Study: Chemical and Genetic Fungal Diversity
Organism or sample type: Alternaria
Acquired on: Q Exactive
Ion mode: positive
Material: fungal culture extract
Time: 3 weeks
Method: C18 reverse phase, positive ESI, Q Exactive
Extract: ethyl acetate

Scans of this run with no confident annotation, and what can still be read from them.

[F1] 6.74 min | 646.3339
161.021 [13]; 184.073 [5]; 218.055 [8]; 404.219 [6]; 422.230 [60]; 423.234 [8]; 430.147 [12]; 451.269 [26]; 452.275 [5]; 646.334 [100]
Tentative formulas, best first: C33H48N3O10+ 0.39.

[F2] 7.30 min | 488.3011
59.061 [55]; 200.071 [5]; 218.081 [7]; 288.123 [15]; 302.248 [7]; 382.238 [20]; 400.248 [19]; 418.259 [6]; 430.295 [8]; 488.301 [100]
Fragments with one fitting formula: 59.061 C2H7N2+.

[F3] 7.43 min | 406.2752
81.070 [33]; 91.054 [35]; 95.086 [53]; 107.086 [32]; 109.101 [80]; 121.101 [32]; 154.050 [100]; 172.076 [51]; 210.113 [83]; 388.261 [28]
Fragments with one fitting formula: 154.050 C7H8NO3+, 121.101 C9H13+, 109.101 C8H13+, 107.086 C8H11+, 95.086 C7H11+, 91.054 C7H7+, 81.070 C6H9+. Possible markers: 91.054 (benzyl or tropylium).

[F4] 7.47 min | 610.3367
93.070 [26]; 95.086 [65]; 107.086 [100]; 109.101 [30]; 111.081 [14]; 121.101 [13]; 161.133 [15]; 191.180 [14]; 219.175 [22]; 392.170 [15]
Ion formula probably C35H48NO8+. The call may need more than this one scan.
Fragment ions: m/z 392.170 C20H26NO7+; m/z 219.175 C15H23O+; m/z 191.180 C14H23+; m/z 161.133 C12H17+; m/z 121.101 C9H13+; m/z 111.081 C7H11O+; m/z 109.101 C8H13+; m/z 107.086 C8H11+; m/z 95.086 C7H11+; m/z 93.070 C7H9+

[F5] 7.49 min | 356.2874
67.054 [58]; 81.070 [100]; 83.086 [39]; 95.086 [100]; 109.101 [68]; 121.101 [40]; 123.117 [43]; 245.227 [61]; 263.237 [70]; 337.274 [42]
A weak lead: MG 18:2, C21H38O4, [M+H]+. What was isolated is the M+1 isotope of that ion.

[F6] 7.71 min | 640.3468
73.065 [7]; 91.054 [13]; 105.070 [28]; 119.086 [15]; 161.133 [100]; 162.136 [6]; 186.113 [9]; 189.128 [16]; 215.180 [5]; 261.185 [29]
Ion formula probably C36H50NO9+. This scan alone may not settle the call.
Fragment ions: m/z 261.185 C17H25O2+; m/z 215.180 C16H23+; m/z 189.128 C13H17O+; m/z 186.113 C9H16NO3+; m/z 161.133 C12H17+; m/z 119.086 C9H11+; m/z 105.070 C8H9+; m/z 91.054 C7H7+; m/z 73.065 C4H9O+

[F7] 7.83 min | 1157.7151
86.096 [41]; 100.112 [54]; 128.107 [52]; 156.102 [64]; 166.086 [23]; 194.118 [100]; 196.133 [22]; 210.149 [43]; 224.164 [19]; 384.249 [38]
Ion formula probably C58H97N10O14+. This ion alone may not settle the call.
Fragment ions: m/z 384.249 C19H34N3O5+; m/z 224.164 C13H22NO2+; m/z 210.149 C12H20NO2+; m/z 196.133 C11H18NO2+; m/z 194.118 C11H16NO2+; m/z 166.086 C9H12NO2+; m/z 156.102 C8H14NO2+; m/z 128.107 C7H14NO+; m/z 100.112 C6H14N+; m/z 86.096 C5H12N+

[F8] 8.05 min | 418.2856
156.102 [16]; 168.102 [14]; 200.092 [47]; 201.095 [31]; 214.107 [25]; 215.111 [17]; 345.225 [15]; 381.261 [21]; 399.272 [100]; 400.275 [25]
Fragments with one fitting formula: 156.102 C8H14NO2+.
